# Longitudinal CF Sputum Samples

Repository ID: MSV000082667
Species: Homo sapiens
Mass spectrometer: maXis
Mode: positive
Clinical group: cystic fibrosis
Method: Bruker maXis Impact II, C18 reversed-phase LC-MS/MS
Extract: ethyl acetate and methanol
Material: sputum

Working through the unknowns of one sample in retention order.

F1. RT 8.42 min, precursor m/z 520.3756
348.362:1000 "C24H46N+"
349.366:309
366.370:266 "C24H48NO+"
520.373:118 "C27H55NO6P+ (precursor)"
155.010:99 "C3H8O5P+"
367.372:83
446.339:81 "C24H49NO4P+ (loss of C3H6O2)"
502.363:56 "C27H53NO5P+ (loss of H2O)"
98.982:49
447.345:47
198.053:39
184.072:28
142.025:27
95.085:26
121.099:23
Likely the lipid LPE O-22:2 (C27H54NO6P, [M+H]+).

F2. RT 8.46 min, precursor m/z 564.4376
184.073:1000
564.438:902 "C30H63NO6P+ (precursor)"
104.106:871 "C5H14NO+"
124.999:150 "C2H6O4P+"
185.075:119
105.109:75
86.096:55 "C5H12N+"
240.101:48
562.426:42
502.331:35
562.512:31
181.025:30
546.418:24
503.282:23
A weak lead: LPC O-22:1, C30H62NO6P, [M+H]+.

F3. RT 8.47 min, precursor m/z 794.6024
184.073:1000
794.602:170 "C46H85NO7P+ (precursor)"
735.528:118 "C43H76O7P+ (loss of C3H9N)"
606.556:62
736.535:58
146.982:54
605.554:47
589.557:45
737.533:44
185.076:30
792.589:24
733.514:24
731.499:23
A weak lead: PC O-38:5, C46H84NO7P, [M+H]+. A better scan would help confirm this.

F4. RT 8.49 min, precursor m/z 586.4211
527.346:1000 "C27H53NaO6P+ (loss of C3H9N)"
528.349:319
586.419:253 "C30H62NNaO6P+ (precursor)"
104.111:151
111.117:84 "C8H15+"
338.170:81
530.357:77 "C26H54NNaO6P+ (loss of C4H8)"
484.356:74
523.238:72
265.288:70 "C19H37+"
337.207:69
146.979:68
272.251:68
246.988:64
584.550:64
525.330:60
204.084:59
211.146:59 "C16H19+"
Likely the lipid LPC O-22:1 (C30H62NO6P, [M+Na]+).

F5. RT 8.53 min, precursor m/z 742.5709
184.073:1000
683.499:318 "C39H72O7P+ (loss of C3H9N)"
742.571:205 "C42H81NO7P+ (precursor)"
684.500:125
537.523:121 "C35H69O3+"
603.534:111 "C39H71O4+"
146.981:77
538.527:43
604.538:39
559.506:35
685.505:31
Likely the lipid PC O-34:3 (C42H80NO7P, [M+H]+).

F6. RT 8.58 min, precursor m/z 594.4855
104.107:1000 "C5H14NO+"
594.480:734
184.071:499
125.002:108
185.077:84
86.097:48 "C5H12N+"
151.115:48
576.464:46
496.920:38
277.173:37
377.740:36
186.081:35
561.410:34
365.201:32
173.023:31
591.318:31
361.240:28
592.474:28
Ion C32H69NO6P+, likely [M+H]+ of C32H68NO6P; structure open. A better scan would help confirm this.

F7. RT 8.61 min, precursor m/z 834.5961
184.072:1000
834.595:117 "C48H85NO8P+ (precursor)"
575.505:100 "C40H65NO+•"
776.580:94
776.628:76
775.516:70
651.526:65
831.688:65
576.501:60
341.300:58
185.074:56
777.595:52
259.167:41 "C17H23O2+"
653.536:39
162.955:36
185.134:34
362.281:34
274.266:34
A weak lead: PC 40:6, C48H84NO8P, [M+H]+.

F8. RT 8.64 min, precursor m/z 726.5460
542.492:1000 "C36H64NO2+"
184.073:912
666.482:887 "C38H69NO6P+ (loss of C3H8O)"
337.273:789 "C21H37O3+"
543.488:448
339.287:411 "C21H39O3+"
667.487:389
585.519:311 "C39H69O3+"
363.288:244 "C23H39O3+"
146.982:228
338.274:216
390.272:205
186.078:167
361.272:154 "C23H37O3+"
669.483:149 "C38H70O7P+ (loss of C3H7N)"
544.492:137
185.076:112
586.526:106 "C39H70O3+•"
Tentative composition C41H77NO7P+. A better scan would help confirm this.

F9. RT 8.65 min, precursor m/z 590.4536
104.107:1000 "C5H14NO+"
590.452:829 "C32H65NO6P+ (precursor)"
184.072:800
588.436:180
124.998:150 "C2H6O4P+"
185.076:113
86.096:106 "C5H12N+"
105.109:72
95.089:64
240.095:56
312.302:40
284.842:40
140.075:31
310.304:28
185.121:27
254.968:25
389.229:23
507.437:21
A weak lead: LPC O-24:2, C32H64NO6P, [M+H]+.

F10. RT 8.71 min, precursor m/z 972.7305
630.618:1000 "C42H80NO2+"
631.619:312
954.720:280 "C54H100NO12+ (loss of H2O)"
955.732:258 "C54H101NO12+•"
742.570:174
612.602:151
184.071:151
613.610:148 "C39H81O4+"
264.265:136
632.618:134
655.938:101
263.273:100 "C19H35+"
650.646:98
600.614:80
957.716:75
746.604:68
429.159:65 "C16H29O13+"
149.135:64
Likely the lipid Hex2Cer 42:2;O2 (C54H101NO13, [M+H]+).

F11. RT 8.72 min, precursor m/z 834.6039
184.074:1000
146.982:101
775.521:92 "C45H76O8P+ (loss of C3H9N)"
387.290:88
185.073:75
576.502:71
652.527:64
832.676:61
720.601:58 "C44H83NO4P+"
776.582:55
651.530:54
776.622:50
181.124:43
832.577:43
235.176:40
81.069:39
151.113:39
777.513:39
Ion C48H85NO8P+, likely [M+H]+ of C48H84NO8P; structure open. A better scan would help confirm this.

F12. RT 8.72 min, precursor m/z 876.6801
184.073:1000
876.669:291
817.595:286
250.255:116
339.283:108
818.622:108
874.653:108
584.414:97
324.998:90
672.652:88
367.046:83
716.682:82
516.487:80
518.212:80
839.569:79
857.469:73
580.335:68 "C31H51NO7P+"
874.712:68
Ion C52H95NO7P+, likely [M+H]+ of C52H94NO7P; structure open. Class: Glycerophospholipids.

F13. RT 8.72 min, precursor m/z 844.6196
184.073:1000
844.615:182 "C50H87NO7P+ (precursor)"
785.548:181 "C47H78O7P+ (loss of C3H9N)"
185.072:140
786.544:113 "C46H77NO7P+ (loss of C4H10)"
789.578:100 "C47H82O7P+ (loss of C3H5N)"
842.594:80
392.290:63 "C20H43NO4P+"
661.554:59 "C45H73O3+"
659.719:58
320.161:54 "C14H27NO5P+"
86.096:52 "C5H12N+"
793.635:52
657.562:49
661.586:49
464.350:45
786.603:45
409.290:37
Tentative composition C50H87NO7P+.

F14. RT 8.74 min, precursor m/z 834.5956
184.073:1000
834.594:256 "C48H85NO8P+ (precursor)"
651.537:169 "C46H69NO+•"
146.982:150
775.536:100
832.581:84
652.546:81
576.508:72 "C33H71NO4P+"
185.073:70
776.564:67
776.512:66
371.779:55
777.595:49
779.542:48
652.616:47
575.510:45
773.590:45
653.597:44
A weak lead: PC 40:6, C48H84NO8P, [M+H]+.

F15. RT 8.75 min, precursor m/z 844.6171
184.073:1000
844.613:245 "C48H88NNaO7P+ (precursor)"
185.075:176
789.570:114 "C45H83NaO7P+ (loss of C3H5N)"
783.530:100
785.554:89
787.540:57
187.083:54
786.545:49
86.098:47
526.328:46 "C28H49NO6P+"
784.531:45
788.553:45 "C44H80NNaO7P+ (loss of C4H8)"
663.493:45
98.981:43
375.725:40
639.556:40
842.600:38
Tentative composition C48H88NNaO7P+. Class: Glycerophospholipids. Another ion of the same compound would help confirm this.
